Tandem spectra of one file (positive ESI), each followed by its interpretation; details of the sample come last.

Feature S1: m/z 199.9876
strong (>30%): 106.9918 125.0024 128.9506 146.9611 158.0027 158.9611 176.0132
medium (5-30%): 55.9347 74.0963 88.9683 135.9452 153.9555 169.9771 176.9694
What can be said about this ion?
Reads as iron adduct ion (FeC5H8N2O3+). Eluted at 236 s.

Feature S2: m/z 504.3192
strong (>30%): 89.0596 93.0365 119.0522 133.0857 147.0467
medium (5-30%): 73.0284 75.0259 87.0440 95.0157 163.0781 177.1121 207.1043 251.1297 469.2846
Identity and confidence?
Low-mass fragments fit 133.0857 C6H13O3+, 89.0596 C4H9O2+, 87.0440 C4H7O2+, 73.0284 C3H5O2+. Eluted at 238 s.

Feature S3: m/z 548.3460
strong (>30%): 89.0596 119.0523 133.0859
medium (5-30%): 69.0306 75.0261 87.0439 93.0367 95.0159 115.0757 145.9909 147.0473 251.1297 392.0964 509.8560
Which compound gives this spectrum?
Low-mass fragments fit 133.0859 C6H13O3+, 115.0757 C6H11O2+, 89.0596 C4H9O2+, 87.0439 C4H7O2+. Eluted at 241 s.

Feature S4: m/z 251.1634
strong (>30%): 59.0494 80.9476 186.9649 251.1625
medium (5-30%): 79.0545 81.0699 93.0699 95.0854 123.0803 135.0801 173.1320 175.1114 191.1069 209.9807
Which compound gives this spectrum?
Best ion formula, uncertain: C15H23O3+. Eluted at 242 s.
Ranked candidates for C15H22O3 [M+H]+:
  Isonardosinone, CC1CCC=C2C(=O)C3OC3C(C(C)(C)O)C21C, p=8%
  Lactardial, CC(CC1=C(C=O)COC1O)C1=CCC(C)(C)C1, p=3%
  not listed, p=89%
Annotated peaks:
  59.0494 C3H7O+
  79.0545 C6H7+
  81.0699 C6H9+
  93.0699 C7H9+
  95.0854 C7H11+
  123.0803 C8H11O+
  135.0801 C9H11O+
  173.1320 C13H17+ loss of C2H6O3
  175.1114 C12H15O+ loss of C3H8O2
  191.1069 C12H15O2+ loss of C3H8O
  251.1625 C15H23O3+ precursor

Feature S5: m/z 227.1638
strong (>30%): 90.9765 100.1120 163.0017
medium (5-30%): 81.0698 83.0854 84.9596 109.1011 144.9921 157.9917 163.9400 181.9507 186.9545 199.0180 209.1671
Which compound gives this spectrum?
Best ion formula, uncertain: C13H23O3+. Much of the strong signal is not assigned to this ion. Eluted at 242 s.

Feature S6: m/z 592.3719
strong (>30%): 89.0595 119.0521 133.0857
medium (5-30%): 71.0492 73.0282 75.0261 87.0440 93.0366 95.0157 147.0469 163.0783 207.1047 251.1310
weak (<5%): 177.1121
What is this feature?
Low-mass fragments fit 133.0857 C6H13O3+, 89.0595 C4H9O2+, 87.0440 C4H7O2+, 73.0282 C3H5O2+, 71.0492 C4H7O+. Eluted at 246 s.

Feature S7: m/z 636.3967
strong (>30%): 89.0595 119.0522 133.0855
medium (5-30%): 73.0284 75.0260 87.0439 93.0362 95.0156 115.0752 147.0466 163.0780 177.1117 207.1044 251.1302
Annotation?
Low-mass fragments fit 133.0855 C6H13O3+, 115.0752 C6H11O2+, 89.0595 C4H9O2+, 87.0439 C4H7O2+, 73.0284 C3H5O2+. Eluted at 249 s.

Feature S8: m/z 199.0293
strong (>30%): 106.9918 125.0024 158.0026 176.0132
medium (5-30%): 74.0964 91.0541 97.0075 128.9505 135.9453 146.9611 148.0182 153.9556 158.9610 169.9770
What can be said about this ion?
Reads as inorganic or metal-containing ion. A better scan would help confirm this. Eluted at 249 s.

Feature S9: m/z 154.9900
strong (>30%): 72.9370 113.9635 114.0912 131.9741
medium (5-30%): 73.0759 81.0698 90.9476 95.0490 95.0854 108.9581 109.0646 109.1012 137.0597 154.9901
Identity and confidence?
Reads as iron adduct ion (FeC4H7N2O+). Eluted at 250 s.

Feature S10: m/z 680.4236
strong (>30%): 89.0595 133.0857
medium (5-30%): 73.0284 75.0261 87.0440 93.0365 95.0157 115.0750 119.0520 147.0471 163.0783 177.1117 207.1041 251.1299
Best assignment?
Low-mass fragments fit 133.0857 C6H13O3+, 115.0750 C6H11O2+, 89.0595 C4H9O2+, 87.0440 C4H7O2+, 73.0284 C3H5O2+. Eluted at 251 s.

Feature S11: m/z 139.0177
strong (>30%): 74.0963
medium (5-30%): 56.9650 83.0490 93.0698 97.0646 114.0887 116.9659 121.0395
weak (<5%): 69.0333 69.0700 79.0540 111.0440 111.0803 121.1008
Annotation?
Unassigned. Eluted at 252 s.

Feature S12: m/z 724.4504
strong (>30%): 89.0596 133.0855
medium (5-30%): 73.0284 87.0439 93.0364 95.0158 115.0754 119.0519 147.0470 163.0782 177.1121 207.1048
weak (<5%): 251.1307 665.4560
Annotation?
Low-mass fragments fit 133.0855 C6H13O3+, 115.0754 C6H11O2+, 89.0596 C4H9O2+, 87.0439 C4H7O2+, 73.0284 C3H5O2+. Eluted at 255 s.

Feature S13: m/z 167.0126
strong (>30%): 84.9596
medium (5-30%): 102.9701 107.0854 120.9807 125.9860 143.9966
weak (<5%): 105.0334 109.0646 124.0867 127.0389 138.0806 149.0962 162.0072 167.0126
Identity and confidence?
Reads as inorganic or metal-containing ion. Eluted at 256 s.

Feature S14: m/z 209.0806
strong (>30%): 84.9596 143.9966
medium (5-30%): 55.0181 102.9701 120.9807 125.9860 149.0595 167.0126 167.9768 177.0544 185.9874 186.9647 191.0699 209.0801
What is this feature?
Composition C11H13O4+; not identified further. A better scan would help confirm this. Much of the strong signal is not assigned to this ion. Eluted at 257 s.

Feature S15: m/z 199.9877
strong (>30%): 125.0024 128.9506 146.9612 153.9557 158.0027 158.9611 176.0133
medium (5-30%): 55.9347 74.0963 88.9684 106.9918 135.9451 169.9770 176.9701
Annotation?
Reads as iron adduct ion (FeC5H8N2O3+). Eluted at 259 s.

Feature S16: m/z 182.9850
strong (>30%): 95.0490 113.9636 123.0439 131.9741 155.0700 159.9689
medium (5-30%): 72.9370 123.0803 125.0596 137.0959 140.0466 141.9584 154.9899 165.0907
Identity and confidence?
Reads as iron adduct ion (FeC5H7N2O2+). A better scan would help confirm this. Eluted at 262 s.

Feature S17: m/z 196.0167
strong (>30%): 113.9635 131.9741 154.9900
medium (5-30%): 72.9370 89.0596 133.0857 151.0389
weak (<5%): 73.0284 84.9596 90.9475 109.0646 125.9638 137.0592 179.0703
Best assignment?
Reads as iron adduct ion (FeC6H10N3O+). Eluted at 263 s.

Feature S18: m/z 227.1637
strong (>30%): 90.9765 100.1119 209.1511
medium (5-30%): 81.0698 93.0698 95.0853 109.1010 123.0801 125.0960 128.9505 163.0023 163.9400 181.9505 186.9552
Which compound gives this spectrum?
Best ion formula, uncertain: C13H23O3+. Much of the strong signal is not assigned to this ion. Eluted at 264 s.

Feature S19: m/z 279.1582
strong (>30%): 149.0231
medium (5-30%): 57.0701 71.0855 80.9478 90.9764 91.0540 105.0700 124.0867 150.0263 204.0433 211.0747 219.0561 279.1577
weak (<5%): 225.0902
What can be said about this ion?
Best ion formula, uncertain: C16H23O4+. Likely class: Benzene and substituted derivatives. Eluted at 264 s.
Annotated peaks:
  57.0701 C4H9+
  71.0855 C5H11+
  91.0540 C7H7+
  105.0700 C8H9+
  149.0231 C8H5O3+
  279.1577 C16H23O4+ precursor

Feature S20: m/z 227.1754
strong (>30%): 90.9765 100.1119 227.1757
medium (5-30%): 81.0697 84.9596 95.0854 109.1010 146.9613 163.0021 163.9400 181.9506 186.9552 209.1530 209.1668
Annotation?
Best ion formula, uncertain: C12H23N2O2+. Eluted at 266 s.

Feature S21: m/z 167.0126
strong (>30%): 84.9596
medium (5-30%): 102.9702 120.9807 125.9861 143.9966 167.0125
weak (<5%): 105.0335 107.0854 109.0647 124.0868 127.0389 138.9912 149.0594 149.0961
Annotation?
Reads as inorganic or metal-containing ion. Eluted at 277 s.

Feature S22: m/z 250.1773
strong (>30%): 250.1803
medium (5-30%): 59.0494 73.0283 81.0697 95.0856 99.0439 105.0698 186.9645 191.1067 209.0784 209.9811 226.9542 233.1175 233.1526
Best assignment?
Likely formula C13H25NO2 ([M+Na]+, ion C13H25NNaO2+). Another ion of the same compound would help confirm this. Eluted at 280 s.
Annotated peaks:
  59.0494 C3H7O+
  73.0283 C3H5O2+
  81.0697 C6H9+
  95.0856 C7H11+
  99.0439 C5H7O2+
  105.0698 C8H9+
  250.1803 C13H25NNaO2+ precursor

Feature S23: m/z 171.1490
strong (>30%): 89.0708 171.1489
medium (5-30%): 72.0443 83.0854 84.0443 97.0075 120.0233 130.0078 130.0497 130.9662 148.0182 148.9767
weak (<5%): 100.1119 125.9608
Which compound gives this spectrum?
[M+H]+ of C9H18N2O; a weak lead is 3-Cyclohexyl-1,1-dimethylurea, CN(C)C(=O)NC1CCCCC1 or something close to it. Eluted at 280 s.
Ranked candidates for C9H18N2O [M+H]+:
  3-Cyclohexyl-1,1-dimethylurea, CN(C)C(=O)NC1CCCCC1, p=48%
  not listed, p=52%
Annotated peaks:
  72.0443 C3H6NO+ loss of C6H13N
  83.0854 C6H11+ loss of C3H8N2O
  84.0443 C4H6NO+ loss of C5H13N
  89.0708 C3H9N2O+ loss of C6H10
  100.1119 C6H14N+ loss of C3H5NO
  171.1489 C9H19N2O+ precursor

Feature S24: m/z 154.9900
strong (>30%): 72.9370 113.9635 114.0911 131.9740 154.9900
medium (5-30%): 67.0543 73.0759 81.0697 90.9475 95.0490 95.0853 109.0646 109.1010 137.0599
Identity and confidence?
Reads as iron adduct ion (FeC4H7N2O+). Eluted at 286 s.

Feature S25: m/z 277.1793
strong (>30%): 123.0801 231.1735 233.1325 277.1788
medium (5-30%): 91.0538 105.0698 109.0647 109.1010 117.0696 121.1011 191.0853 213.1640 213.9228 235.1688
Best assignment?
[M+H]+ of C17H24O3; best candidate, uncertain: 13-Keto-8(14)-Podocarpen-18-oic acid, CC1(C(=O)O)CCCC2(C)C3CCC(=O)C=C3CCC12. Eluted at 287 s.
Ranked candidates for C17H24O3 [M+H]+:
  13-Keto-8(14)-Podocarpen-18-oic acid, CC1(C(=O)O)CCCC2(C)C3CCC(=O)C=C3CCC12, p=56%
  not listed, p=44%
Annotated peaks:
  91.0538 C7H7+
  105.0698 C8H9+
  109.0647 C7H9O+
  109.1010 C8H13+
  117.0696 C9H9+
  121.1011 C9H13+
  123.0801 C8H11O+
  213.1640 C16H21+ loss of CH2O2 + H2O
  231.1735 C16H23O+ loss of CH2O2
  235.1688 C15H23O2+ loss of C2H2O
  277.1788 C17H25O3+ precursor

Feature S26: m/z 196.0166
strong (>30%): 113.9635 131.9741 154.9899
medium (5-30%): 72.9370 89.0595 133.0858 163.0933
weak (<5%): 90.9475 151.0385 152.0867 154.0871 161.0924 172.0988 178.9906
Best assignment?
Reads as iron adduct ion (FeC6H10N3O+). Eluted at 295 s.

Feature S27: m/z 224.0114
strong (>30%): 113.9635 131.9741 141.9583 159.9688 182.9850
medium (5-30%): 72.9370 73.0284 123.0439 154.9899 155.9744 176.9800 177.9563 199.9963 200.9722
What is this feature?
Reads as iron adduct ion (FeC7H10N3O2+). Eluted at 298 s.

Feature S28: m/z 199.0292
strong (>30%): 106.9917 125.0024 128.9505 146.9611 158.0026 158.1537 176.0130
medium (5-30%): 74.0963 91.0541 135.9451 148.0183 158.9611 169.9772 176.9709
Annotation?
Reads as iron adduct ion (FeC7H13NO2+). A better scan would help confirm this. Eluted at 299 s.

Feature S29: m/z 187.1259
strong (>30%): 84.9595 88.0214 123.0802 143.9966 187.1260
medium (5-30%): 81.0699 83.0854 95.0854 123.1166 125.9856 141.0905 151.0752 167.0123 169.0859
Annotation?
Best ion formula, uncertain: C9H19N2S+. Much of the strong signal is not assigned to this ion. Eluted at 300 s.

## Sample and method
MS platform: Q Exactive
Method: C18 positive ESI Q Exactive Plus
Run type: blank
Project: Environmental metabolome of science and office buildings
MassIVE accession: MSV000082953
